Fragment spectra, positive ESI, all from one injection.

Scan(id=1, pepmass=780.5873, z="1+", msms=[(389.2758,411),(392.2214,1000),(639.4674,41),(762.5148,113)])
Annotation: Best ion formula, uncertain: C45H83NO7P+. RT 22.7 min.
Peak assignments: 392.2214 C25H30NO3+

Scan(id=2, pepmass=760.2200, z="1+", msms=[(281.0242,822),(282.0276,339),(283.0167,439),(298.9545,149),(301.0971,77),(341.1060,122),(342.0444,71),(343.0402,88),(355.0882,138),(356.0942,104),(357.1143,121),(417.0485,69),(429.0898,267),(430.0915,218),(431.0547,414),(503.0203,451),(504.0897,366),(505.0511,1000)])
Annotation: Likely siloxane background ion. This scan alone may not settle the call. RT 22.7 min.

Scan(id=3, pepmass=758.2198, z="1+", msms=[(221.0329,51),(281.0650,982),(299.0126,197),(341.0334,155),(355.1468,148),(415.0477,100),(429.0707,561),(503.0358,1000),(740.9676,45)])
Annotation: Likely siloxane background ion. This scan alone may not settle the call. RT 22.8 min.

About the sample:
Sample origin: Homo sapiens
Mass spectrometer: LTQ Velos ETD
Study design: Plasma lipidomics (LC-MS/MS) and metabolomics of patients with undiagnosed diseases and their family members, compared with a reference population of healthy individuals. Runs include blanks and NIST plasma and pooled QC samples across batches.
Method: LC-MS/MS lipidomics, positive mode
Material: blood plasma
Clinical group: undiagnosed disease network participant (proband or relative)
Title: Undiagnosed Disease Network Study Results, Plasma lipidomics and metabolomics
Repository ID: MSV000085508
